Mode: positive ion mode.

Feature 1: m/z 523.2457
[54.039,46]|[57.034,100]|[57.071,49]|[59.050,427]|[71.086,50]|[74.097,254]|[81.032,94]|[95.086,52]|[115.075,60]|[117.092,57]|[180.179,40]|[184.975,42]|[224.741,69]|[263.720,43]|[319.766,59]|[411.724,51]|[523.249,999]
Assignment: [M+K]+ of C29H40O6, probably CCCc1ccc(C2OC(C(O)CO)C3OC(c4ccc(CCC)cc4)OC(CCC)C3O2)cc1. Another ion of the same compound would help confirm this. Retention time: 5.4 min.
Annotated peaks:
  57.034: C3H5O+
  57.071: C4H9+
  59.050: C3H7O+
  71.086: C5H11+
  95.086: C7H11+
  115.075: C6H11O2+
  117.092: C6H13O2+
  523.249: C29H40KO6+ (precursor)

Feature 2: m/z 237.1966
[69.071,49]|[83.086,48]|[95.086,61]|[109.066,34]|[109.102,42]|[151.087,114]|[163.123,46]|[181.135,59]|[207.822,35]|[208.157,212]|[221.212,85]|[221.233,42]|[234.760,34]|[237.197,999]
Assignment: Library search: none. Formula: undetermined. Precursor loses C4H8 to 181.135. Low-mass fragments fit 163.123 C10H15N2+, 151.087 C8H11N2O+, 109.102 C8H13+, 95.086 C7H11+, 83.086 C6H11+. Retention time: 4.6 min.

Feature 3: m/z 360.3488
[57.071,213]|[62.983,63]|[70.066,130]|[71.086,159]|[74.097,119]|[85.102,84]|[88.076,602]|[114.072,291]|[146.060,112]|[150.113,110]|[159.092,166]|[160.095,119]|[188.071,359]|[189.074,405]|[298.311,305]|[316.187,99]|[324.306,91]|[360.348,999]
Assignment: Ion formula probably C21H46NO3+. Retention time: 4.9 min.
Annotated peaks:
  57.071: C4H9+
  70.066: C4H8N+
  71.086: C5H11+
  74.097: C4H12N+
  85.102: C6H13+
  88.076: C4H10NO+
  150.113: C6H16NO3+
  298.311: C19H40NO+ loss of C2H6O2
  360.348: C21H46NO3+ (precursor)

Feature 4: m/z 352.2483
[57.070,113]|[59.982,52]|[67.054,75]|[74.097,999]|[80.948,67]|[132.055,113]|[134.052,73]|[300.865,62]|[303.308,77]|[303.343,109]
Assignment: C20H34NO4+; most likely C20H33NO4 as [M+H]+. No structure assigned. Retention time: 5.2 min.
Annotated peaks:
  57.070: C4H9+
  67.054: C5H7+
  74.097: C4H12N+

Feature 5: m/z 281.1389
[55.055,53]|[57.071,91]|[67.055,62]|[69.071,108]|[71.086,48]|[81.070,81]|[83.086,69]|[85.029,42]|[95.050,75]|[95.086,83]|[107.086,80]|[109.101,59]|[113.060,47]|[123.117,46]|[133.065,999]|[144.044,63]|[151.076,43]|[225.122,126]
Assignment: C15H21O5+; most likely C15H20O5 as [M+H]+. No structure assigned. Retention time: 4.8 min.
Annotated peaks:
  55.055: C4H7+
  57.071: C4H9+
  67.055: C5H7+
  69.071: C5H9+
  71.086: C5H11+
  81.070: C6H9+
  83.086: C6H11+
  85.029: C4H5O2+
  95.050: C6H7O+
  95.086: C7H11+
  107.086: C8H11+
  109.101: C8H13+
  113.060: C6H9O2+
  123.117: C9H15+
  133.065: C9H9O+
  151.076: C9H11O2+

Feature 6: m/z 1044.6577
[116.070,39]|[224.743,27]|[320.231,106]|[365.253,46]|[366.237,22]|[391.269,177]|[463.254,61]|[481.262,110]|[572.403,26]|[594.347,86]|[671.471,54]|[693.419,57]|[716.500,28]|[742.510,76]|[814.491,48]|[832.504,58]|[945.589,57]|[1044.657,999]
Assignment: C52H91N7NaO13+; most likely C52H91N7O13 as [M+Na]+. No structure assigned. Likely class: Peptidomimetics. Retention time: 5.6 min.
Annotated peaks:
  320.231: C16H31N3NaO2+
  365.253: C17H34N4NaO3+
  366.237: C17H33N3NaO4+
  716.500: C42H67N3NaO5+
  945.589: C47H82N6NaO12+ loss of C5H9NO
  1044.657: C52H91N7NaO13+ (precursor)
Possible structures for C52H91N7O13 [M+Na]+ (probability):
  0.30 CC(C)CCCCCCCCCC1CC(=O)NC(CCC(=O)O)C(=O)NC(CC(C)C)C(=O)NC(CC(C)C)C(=O)NC(C(C)C)C(=O)NC(CC(=O)O)C(=O)NC(CC(C)C)C(=O)NC(C(C)C)C(=O)O1
  0.11 CCC(C)CCCCCCCCC1CC(=O)NC(CCC(=O)O)C(=O)NC(CC(C)C)C(=O)NC(CC(C)C)C(=O)NC(C(C)C)C(=O)NC(CC(=O)O)C(=O)NC(CC(C)C)C(=O)NC(C(C)C)C(=O)O1
  0.59 not listed

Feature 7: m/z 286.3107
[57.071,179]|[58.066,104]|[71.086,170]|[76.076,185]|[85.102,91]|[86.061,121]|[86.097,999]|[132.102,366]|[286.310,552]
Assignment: Ion formula probably C18H40NO+. Retention time: 4.9 min.
Annotated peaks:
  57.071: C4H9+
  58.066: C3H8N+
  71.086: C5H11+
  76.076: C3H10NO+
  85.102: C6H13+
  86.097: C5H12N+
  286.310: C18H40NO+ (precursor)

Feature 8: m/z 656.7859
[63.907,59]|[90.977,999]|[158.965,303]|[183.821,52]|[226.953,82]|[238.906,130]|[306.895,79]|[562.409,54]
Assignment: Reads as inorganic or metal-containing ion. Retention time: 7.6 min.

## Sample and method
Organism: Bacillus subtilis
Treatment: sulfamethoxazole
Data set: ChemProp2-Xenobiotic Metabolism
Accession: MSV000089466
